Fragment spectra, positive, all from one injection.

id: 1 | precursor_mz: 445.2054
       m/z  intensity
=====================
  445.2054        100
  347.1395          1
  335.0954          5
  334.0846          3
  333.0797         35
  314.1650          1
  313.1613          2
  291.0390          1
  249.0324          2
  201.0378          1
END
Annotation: [M+Na]+ of C19H34O10; a weak lead is 1-Octen-3-yl primeveroside, C=CC(CCCCC)OC1OC(COC2OCC(O)C(O)C2O)C(O)C(O)C1O or something close to it. Likely class: Fatty Acyls. RT 4.3 min.
Fragment ions: 333.0797 C11H18NaO10+; 335.0954 C11H20NaO10+; 445.2054 C19H34NaO10+ (precursor)
Structure candidates for C19H34O10 [M+Na]+, most likely first: 1-Octen-3-yl primeveroside, C=CC(CCCCC)OC1OC(COC2OCC(O)C(O)C2O)C(O)C(O)C1O, p=0.34; none of these, p=0.66

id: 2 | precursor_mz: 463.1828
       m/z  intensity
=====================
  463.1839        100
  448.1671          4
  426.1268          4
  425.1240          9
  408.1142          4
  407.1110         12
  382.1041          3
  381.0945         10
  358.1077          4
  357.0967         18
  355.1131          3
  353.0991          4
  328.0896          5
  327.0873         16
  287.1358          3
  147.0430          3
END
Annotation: Tentative composition C21H27N4O8+. Another ion of the same compound would help confirm this. RT 4.3 min.

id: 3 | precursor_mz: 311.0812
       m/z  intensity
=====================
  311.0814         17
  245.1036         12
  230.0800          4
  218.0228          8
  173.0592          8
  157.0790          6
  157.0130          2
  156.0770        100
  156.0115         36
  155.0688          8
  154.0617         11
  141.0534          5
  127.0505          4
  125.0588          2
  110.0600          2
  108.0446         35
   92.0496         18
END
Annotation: Likely Sulfadimethoxine, COc1cc(NS(=O)(=O)c2ccc(N)cc2)nc(OC)n1 (C12H14N4O4S, [M+H]+). Likely class: Benzene and substituted derivatives. RT 4.3 min.
Fragment ions: 92.0496 C6H6N+ from *c1ccc(N)cc1; 108.0446 C6H6NO+; 127.0505 C5H7N2O2+; 154.0617 C6H8N3O2+ from *Nc1cc(OC)nc(OC)n1; 156.0115 C6H6NO2S+ from *S(=O)(=O)c1ccc(N)cc1; 156.0770 C6H10N3O2+ from *Nc1cc(OC)nc(OC)n1; 218.0228 C6H8N3O4S+ from *S(=O)(=O)Nc1cc(OC)nc(OC)n1; 245.1036 C12H13N4O2+; 311.0814 C12H15N4O4S+ (precursor)
Structure candidates for C12H14N4O4S [M+H]+, most likely first: Sulfadimethoxine, COc1cc(NS(=O)(=O)c2ccc(N)cc2)nc(OC)n1, p=0.79; sulphamoprine, COc1cc(OC)nc(NS(=O)(=O)c2ccc(N)cc2)n1, p=0.09; Sulfadoxine, COc1ncnc(NS(=O)(=O)c2ccc(N)cc2)c1OC, p=0.05; none of these, p=0.07

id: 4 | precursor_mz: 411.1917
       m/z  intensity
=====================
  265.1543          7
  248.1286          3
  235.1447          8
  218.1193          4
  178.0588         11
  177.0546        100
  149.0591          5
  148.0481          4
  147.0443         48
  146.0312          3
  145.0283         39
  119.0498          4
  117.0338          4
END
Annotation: Likely COc1cc(C=CC(=O)NCCCCNC(=O)C=Cc2ccc(O)cc2)ccc1O (C23H26N2O5, [M+H]+). Likely class: Cinnamic acids and derivatives. RT 4.4 min.
Fragment ions: 119.0498 C8H7O+ from *C=Cc1ccc(O)cc1; 145.0283 C9H5O2+; 147.0443 C9H7O2+ coumaroyl acylium; 149.0591 C9H9O2+; 177.0546 C10H9O3+ feruloyl acylium; 235.1447 C13H19N2O2+ from *NCCCCNC(=O)C=Cc1ccc(O)cc1; 265.1543 C14H21N2O3+
Structure candidates for C23H26N2O5 [M+H]+, most likely first: COc1cc(C=CC(=O)NCCCCNC(=O)C=Cc2ccc(O)cc2)ccc1O, p=0.73; Coumaroyl feruloylputrescine, COc1cc(C=CC(=O)N(CCCCN)C(=O)C=Cc2ccc(O)cc2)ccc1O, p=0.04; none of these, p=0.23

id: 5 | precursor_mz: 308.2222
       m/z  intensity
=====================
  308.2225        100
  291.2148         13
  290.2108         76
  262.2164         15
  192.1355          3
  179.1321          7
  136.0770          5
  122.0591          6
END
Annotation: Composition C18H30NO3+; not identified further. A better scan would help confirm this. RT 4.7 min.
Fragment ions: 262.2164 C17H28NO+; 290.2108 C18H28NO2+; 308.2225 C18H30NO3+ (precursor)

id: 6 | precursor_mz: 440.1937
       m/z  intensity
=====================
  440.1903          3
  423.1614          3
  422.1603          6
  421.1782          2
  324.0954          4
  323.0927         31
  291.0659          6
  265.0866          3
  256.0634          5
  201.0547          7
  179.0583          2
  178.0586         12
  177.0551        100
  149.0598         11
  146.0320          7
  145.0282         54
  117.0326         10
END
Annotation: Reads as metal adduct ion. RT 4.9 min.

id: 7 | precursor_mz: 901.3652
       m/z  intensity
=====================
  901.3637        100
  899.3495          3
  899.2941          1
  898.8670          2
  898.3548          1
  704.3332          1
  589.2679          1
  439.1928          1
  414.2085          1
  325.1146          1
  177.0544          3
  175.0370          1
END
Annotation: Tentative composition C48H54N4NaO12+. Another ion of the same compound would help confirm this. RT 4.9 min.
Fragment ions: 175.0370 C8H8NaO3+; 177.0544 C10H9O3+; 325.1146 C13H17N4O6+; 414.2085 C15H32N3O10+; 901.3637 C48H54N4NaO12+ (precursor)

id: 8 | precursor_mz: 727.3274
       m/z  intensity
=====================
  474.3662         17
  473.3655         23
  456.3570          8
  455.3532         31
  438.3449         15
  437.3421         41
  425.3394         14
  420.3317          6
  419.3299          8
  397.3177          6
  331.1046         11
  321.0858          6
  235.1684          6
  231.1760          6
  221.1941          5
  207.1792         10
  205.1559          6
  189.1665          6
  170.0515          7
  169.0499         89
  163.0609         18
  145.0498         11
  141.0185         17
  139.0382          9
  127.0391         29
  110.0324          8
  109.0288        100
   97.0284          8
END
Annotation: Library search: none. No confident formula. By mass alone: 169.0499 C8H9O4+, 145.0498 C6H9O4+, 141.0185 C6H5O4+, 127.0391 C6H7O3+, 109.0288 C6H5O2+, 97.0284 C5H5O2+. RT 5.1 min.

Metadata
Source given for the study: food metagenome
Instrument: maXis
Method: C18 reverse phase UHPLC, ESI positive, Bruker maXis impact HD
Material: Nutritional_drink_mix_or_meal_replacement_powder_NFS
Food category: food_source_plant
Extract: ethanol-water (19:1)
Setting: solid material, frozen
Data set: GFOP - Food - Beverage - Data set 1
